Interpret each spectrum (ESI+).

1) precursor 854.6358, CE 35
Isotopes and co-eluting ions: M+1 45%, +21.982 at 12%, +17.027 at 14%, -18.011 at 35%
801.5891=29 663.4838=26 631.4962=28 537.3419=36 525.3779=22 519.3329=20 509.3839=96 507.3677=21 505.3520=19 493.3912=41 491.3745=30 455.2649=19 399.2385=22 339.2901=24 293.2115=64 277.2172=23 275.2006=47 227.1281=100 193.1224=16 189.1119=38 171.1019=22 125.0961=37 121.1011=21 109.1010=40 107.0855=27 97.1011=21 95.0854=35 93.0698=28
Fragments with one fitting formula: 171.1019 C9H15O3+, 125.0961 C8H13O+, 109.1010 C8H13+, 107.0855 C8H11+, 97.1011 C7H13+, 95.0854 C7H11+, 93.0698 C7H9+. tR 3.7 min.

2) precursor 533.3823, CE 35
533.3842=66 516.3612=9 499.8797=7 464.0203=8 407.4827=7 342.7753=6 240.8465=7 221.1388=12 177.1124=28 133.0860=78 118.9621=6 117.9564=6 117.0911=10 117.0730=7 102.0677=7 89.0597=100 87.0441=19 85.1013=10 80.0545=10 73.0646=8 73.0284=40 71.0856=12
Fragments with one fitting formula: 117.0911 C6H13O2+, 89.0597 C4H9O2+, 87.0441 C4H7O2+, 85.1013 C6H13+, 73.0646 C4H9O+, 73.0284 C3H5O2+, 71.0856 C5H11+. Possible markers: 89.0597 (polyethylene glycol unit). The spectrum may be mixed. tR 3.7 min.

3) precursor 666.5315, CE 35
631.4941=82[C39H67O6+ (H2O + NH3 lost)] 613.4833=41[C39H65O5+ (2 H2O + NH3 lost)] 603.4637=27[C37H63O6+ (C2H9NO lost)] 531.4050=17 491.3746=11[C30H51O5+] 393.2277=10 353.2697=33[C21H37O4+] 351.2543=13[C21H35O4+] 349.2383=10[C21H33O4+] 339.2902=19[C21H39O3+] 337.2743=17[C21H37O3+] 293.2118=23[C18H29O3+] 279.2337=10 277.2161=9[C18H29O2+] 275.2014=19[C18H27O2+] 221.1389=12 177.1123=22 147.1166=9[C11H15+] 135.1165=13 133.0859=63 121.1011=12 109.1012=20[C8H13+] 107.0856=11[C8H11+] 97.1010=9[C7H13+] 95.0855=23[C7H11+] 89.0597=100 87.0441=28[C4H7O2+] 81.0699=10[C6H9+]
Tentative composition C39H72NO7+. The spectrum may be mixed. tR 3.7 min.

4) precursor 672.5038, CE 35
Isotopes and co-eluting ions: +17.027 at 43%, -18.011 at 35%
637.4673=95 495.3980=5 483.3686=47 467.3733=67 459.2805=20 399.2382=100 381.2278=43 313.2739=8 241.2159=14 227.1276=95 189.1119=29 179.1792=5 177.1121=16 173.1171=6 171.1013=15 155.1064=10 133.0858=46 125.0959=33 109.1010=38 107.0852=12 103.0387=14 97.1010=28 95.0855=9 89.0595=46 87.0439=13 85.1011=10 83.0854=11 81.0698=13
Mass differences fit H2O + NH3 to 637.4673. Fragments with one fitting formula: 173.1171 C9H17O3+, 171.1013 C9H15O3+, 155.1064 C9H15O2+, 125.0959 C8H13O+, 109.1010 C8H13+, 107.0852 C8H11+, 103.0387 C4H7O3+, 97.1010 C7H13+, 95.0855 C7H11+, 89.0595 C4H9O2+, 87.0439 C4H7O2+, 85.1011 C6H13+, 83.0854 C6H11+, 81.0698 C6H9+. Possible markers: 89.0595 (polyethylene glycol unit). tR 3.7 min.

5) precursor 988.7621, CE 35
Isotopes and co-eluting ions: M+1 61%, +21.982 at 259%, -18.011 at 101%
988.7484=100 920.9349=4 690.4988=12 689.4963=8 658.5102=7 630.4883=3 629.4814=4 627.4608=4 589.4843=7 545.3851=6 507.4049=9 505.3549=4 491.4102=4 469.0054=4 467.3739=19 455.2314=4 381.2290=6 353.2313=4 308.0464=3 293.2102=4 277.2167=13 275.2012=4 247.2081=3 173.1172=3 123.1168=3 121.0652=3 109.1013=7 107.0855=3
Fragments with one fitting formula: 173.1172 C9H17O3+, 123.1168 C9H15+, 121.0652 C8H9O+, 109.1013 C8H13+, 107.0855 C8H11+. tR 3.8 min.

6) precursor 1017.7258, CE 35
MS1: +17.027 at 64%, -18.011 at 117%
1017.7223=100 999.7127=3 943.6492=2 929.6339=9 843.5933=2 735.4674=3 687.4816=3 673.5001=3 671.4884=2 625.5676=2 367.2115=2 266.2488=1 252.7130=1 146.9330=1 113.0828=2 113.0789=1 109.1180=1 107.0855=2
Mass differences fit H2O to 999.7127. Fragments with one fitting formula: 107.0855 C8H11+. tR 3.8 min.

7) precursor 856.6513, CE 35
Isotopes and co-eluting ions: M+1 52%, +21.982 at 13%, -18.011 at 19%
803.6024=18[C48H83O9+ (2 H2O + NH3 lost)] 785.5909=12[C48H81O8+ (H9NO3 lost)] 703.5142=22 687.5189=16 679.4767=10 663.4826=46 615.4986=20 539.3577=12[C30H51O8+] 533.4205=30[C33H57O5+] 521.3476=27 509.3841=100[C30H53O6+] 493.3896=35[C30H53O5+] 491.3740=28[C30H51O5+] 439.2698=42[C24H39O7+] 421.2586=12[C24H37O6+] 399.2387=69[C21H35O7+] 381.2283=10[C21H33O6+] 339.2905=11[C21H39O3+] 277.2165=20[C18H29O2+] 227.1282=98[C12H19O4+] 189.1124=32[C9H17O4+] 171.1019=15[C9H15O3+] 125.0963=31[C8H13O+] 121.1012=14 109.1013=26[C8H13+] 107.0856=16[C8H11+] 97.1012=20[C7H13+] 95.0857=12[C7H11+]
Tentative composition C48H90NO11+. tR 3.7 min.

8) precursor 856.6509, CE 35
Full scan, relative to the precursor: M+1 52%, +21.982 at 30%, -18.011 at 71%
803.6034=23[C48H83O9+ (2 H2O + NH3 lost)] 785.5981=16[C44H83NO10+•] 703.5175=25 687.5212=17 679.4788=15 663.4844=59 615.4996=28 539.3595=16[C30H51O8+] 533.4202=28[C33H57O5+] 521.3497=19 509.3848=100[C30H53O6+] 493.3893=50[C30H53O5+] 491.3754=35 483.3712=17 439.2705=28[C24H39O7+] 399.2387=81[C21H35O7+] 339.2903=15[C21H39O3+] 277.2163=28[C18H29O2+] 227.1280=94[C12H19O4+] 189.1124=31[C9H17O4+] 171.1016=17[C9H15O3+] 135.1169=17 125.0961=40[C8H13O+] 121.1012=16 109.1012=31[C8H13+] 107.0855=19[C8H11+] 97.1011=22[C7H13+] 95.0855=22[C7H11+]
Tentative composition C48H90NO11+. tR 3.7 min.

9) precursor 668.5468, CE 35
633.5114=7 615.4987=45[C39H67O5+ (2 H2O + NH3 lost)] 605.4781=14[C37H65O6+ (C2H9NO lost)] 587.4669=23[C37H63O5+ (C2H11NO2 lost)] 505.3901=10 493.3896=13[C30H53O5+] 465.3575=8[C28H49O5+] 395.2437=6 351.2541=9[C21H35O4+] 339.2905=20[C21H39O3+] 313.2745=8[C19H37O3+] 311.2589=7[C19H35O3+] 275.2012=12[C18H27O2+] 221.1386=12 177.1122=23 134.0891=7 133.0859=65 117.0910=11[C6H13O2+] 109.1011=12[C8H13+] 97.1011=11[C7H13+] 95.0855=16[C7H11+] 93.0699=7[C7H9+] 90.0630=10 89.0597=100 87.0440=18[C4H7O2+] 85.1011=16[C6H13+] 83.0855=11[C6H11+] 81.0699=9[C6H9+]
Ion C39H74NO7+, likely [M+NH4]+ of C39H70O7; structure open. (p = 0.86) The spectrum may be mixed. tR 3.7 min.

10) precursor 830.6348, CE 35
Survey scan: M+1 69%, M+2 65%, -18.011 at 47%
777.5857=21[C46H81O9+ (2 H2O + NH3 lost)] 759.5800=11 677.5023=14 661.5059=10 653.4630=9 637.4682=46 607.4940=11[C37H67O6+] 589.4838=11 539.3578=17 521.3483=26 507.4052=18[C31H55O5+] 483.3694=90[C28H51O6+] 467.3744=34[C28H51O5+] 439.2709=33[C27H37NO4+•] 421.2594=15[C24H37O6+] 399.2388=62[C21H35O7+] 397.2234=9[C21H33O7+] 381.2286=33[C21H33O6+] 313.2753=11[C22H35N+•] 277.2168=22[C18H29O2+] 227.1282=100[C12H19O4+] 189.1124=35[C9H17O4+] 171.1018=18[C9H15O3+] 153.0912=8[C9H13O2+] 125.0961=34[C8H13O+] 109.1011=21[C8H13+] 107.0856=11[C8H11+] 97.1012=20[C7H13+]
Tentative composition C46H88NO11+. (p = 0.66). tR 3.6 min.

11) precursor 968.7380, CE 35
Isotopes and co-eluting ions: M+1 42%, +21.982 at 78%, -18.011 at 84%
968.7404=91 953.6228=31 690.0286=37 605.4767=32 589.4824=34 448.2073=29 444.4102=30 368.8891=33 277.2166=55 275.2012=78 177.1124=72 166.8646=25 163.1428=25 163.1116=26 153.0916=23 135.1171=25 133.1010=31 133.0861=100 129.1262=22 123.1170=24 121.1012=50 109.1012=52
Fragments with one fitting formula: 163.1116 C11H15O+, 153.0916 C9H13O2+, 123.1170 C9H15+, 109.1012 C8H13+. tR 3.7 min.

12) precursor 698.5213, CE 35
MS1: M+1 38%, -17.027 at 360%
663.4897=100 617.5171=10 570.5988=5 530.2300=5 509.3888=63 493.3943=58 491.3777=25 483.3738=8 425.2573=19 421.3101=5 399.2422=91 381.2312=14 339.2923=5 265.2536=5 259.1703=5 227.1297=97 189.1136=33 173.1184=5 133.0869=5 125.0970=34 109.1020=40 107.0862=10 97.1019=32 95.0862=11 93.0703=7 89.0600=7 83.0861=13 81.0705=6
Tentative composition C39H72NO9+. tR 3.7 min.

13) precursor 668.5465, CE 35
615.4999=49[C39H67O5+ (2 H2O + NH3 lost)] 609.4132=12 605.4826=18 587.4677=42[C37H63O5+ (C2H11NO2 lost)] 505.3909=22 471.7809=10 351.2524=20[C21H35O4+] 349.2384=12[C21H33O4+] 339.2896=19[C21H39O3+] 313.2739=18[C19H37O3+] 277.2173=14[C18H29O2+] 275.2011=22[C18H27O2+] 221.1386=20 199.8820=11 177.1127=19 133.0860=64 133.0264=10 125.8483=11 89.0597=100 87.0442=23[C4H7O2+] 83.0854=14[C6H11+] 81.0698=24[C6H9+]
Ion C39H74NO7+, likely [M+NH4]+ of C39H70O7; structure open. (p = 0.83) The spectrum may be mixed. tR 3.6 min.

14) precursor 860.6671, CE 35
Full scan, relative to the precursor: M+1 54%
844.6401=50 673.5015=43 579.3487=39 549.3479=18 353.2319=34[C20H33O5+] 342.3441=22 177.1120=34[C8H17O4+] 140.0730=12 133.0856=100 131.0699=16[C6H11O3+] 125.0962=12[C8H13O+] 117.0908=16[C6H13O2+] 97.1008=23[C7H13+] 95.0854=15[C7H11+] 93.0696=11[C7H9+]
Tentatively CCCCCCCCCCCCCCCCCCOCCOCCOCCOCCOCCOCCOCCOCCOCCOCCOCCOCCOCCO or a related isomer (C44H90O14, [M+NH4]+). (p = 0.51). tR 3.7 min.
Chance of each structure for C44H90O14 [M+NH4]+: CCCCCCCCCCCCCCCCCCOCCOCCOCCOCCOCCOCCOCCOCCOCCOCCOCCOCCOCCO (0.51); none of these (0.49)

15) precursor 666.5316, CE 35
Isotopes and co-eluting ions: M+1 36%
631.4924=48[C39H67O6+ (H2O + NH3 lost)] 613.4836=55[C39H65O5+ (2 H2O + NH3 lost)] 603.4646=25 531.4042=31 491.3753=19 491.0075=11 367.2502=19 353.2692=16[C21H37O4+] 351.2565=13[C24H33NO+•] 339.2899=31[C21H39O3+] 337.2751=21[C24H35N+•] 293.2115=16[C18H29O3+] 286.3401=11 277.2163=19[C18H29O2+] 275.2008=24[C18H27O2+] 200.0703=11[C12H10NO2+] 177.1128=17 145.1007=15[C11H13+] 133.1009=12 133.0861=67 109.1015=18[C8H13+] 107.0856=16[C8H11+] 98.0535=11 95.0855=20[C7H11+] 89.0597=100 87.0441=33[C4H7O2+] 81.0700=14[C6H9+]
Tentative composition C39H72NO7+. (p = 0.88). tR 3.7 min.

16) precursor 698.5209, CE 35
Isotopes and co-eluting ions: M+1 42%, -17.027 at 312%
683.5358=27 665.4971=51 511.3950=14 505.3948=61 493.3896=14[C30H53O5+] 483.3707=13 465.3625=40 401.2488=14 400.2438=19[C21H36O7+•] 351.2560=14[C24H33NO+•] 339.2923=22[C24H37N+•] 311.2607=41[C22H33N+•] 229.1448=28 228.1324=23 227.1297=37[C15H17NO+•] 177.1136=23 133.0870=47 125.0965=14[C8H13O+] 109.1019=30[C8H13+] 107.0861=15[C8H11+] 97.1019=31[C7H13+] 95.0860=19[C7H11+] 93.0704=23[C7H9+] 89.0603=100 87.0446=15[C4H7O2+] 85.1017=19[C6H13+] 83.0861=23[C6H11+] 81.0702=18[C6H9+]
Tentative composition C39H72NO9+. A better scan would help confirm this. (p = 0.76). tR 3.7 min.

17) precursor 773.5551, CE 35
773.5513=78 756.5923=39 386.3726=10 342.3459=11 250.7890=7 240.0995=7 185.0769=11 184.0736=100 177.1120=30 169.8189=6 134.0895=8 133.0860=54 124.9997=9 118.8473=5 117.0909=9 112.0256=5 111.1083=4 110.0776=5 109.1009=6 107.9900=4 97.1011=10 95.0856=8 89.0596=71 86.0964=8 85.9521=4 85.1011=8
Likely the lipid PC 34:3;O (C42H78NO9P, [M+H]+). What was isolated is the M+1 isotope of that ion. (p = 0.71) The spectrum may be mixed. tR 3.7 min.

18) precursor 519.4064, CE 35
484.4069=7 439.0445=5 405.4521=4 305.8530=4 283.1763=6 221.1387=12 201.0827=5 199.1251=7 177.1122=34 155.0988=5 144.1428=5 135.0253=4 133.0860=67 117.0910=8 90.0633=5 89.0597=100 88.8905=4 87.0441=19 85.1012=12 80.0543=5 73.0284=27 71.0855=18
Fragments with one fitting formula: 117.0910 C6H13O2+, 89.0597 C4H9O2+, 87.0441 C4H7O2+, 85.1012 C6H13+, 73.0284 C3H5O2+, 71.0855 C5H11+. Possible markers: 89.0597 (polyethylene glycol unit). tR 3.7 min.

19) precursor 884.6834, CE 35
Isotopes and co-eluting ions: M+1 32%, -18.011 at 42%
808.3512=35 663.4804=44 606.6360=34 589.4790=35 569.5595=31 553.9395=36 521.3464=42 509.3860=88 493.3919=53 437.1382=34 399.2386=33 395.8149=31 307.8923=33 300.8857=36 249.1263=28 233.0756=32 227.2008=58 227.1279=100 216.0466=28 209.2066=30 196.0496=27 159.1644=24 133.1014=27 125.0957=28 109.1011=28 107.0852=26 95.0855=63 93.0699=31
Fragments with one fitting formula: 125.0957 C8H13O+, 109.1011 C8H13+, 107.0852 C8H11+, 95.0855 C7H11+, 93.0699 C7H9+. tR 3.7 min.

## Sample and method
Source: Homo sapiens
Acquired on: Obitrap ID-X Tribrid
Run details: decomposition stage: Fresh; material: tibial bone; clinical group: deceased body donor; time: 2-10 days (fresh, pre-placement); method: reversed-phase C18, positive ESI, lipidomics
Study: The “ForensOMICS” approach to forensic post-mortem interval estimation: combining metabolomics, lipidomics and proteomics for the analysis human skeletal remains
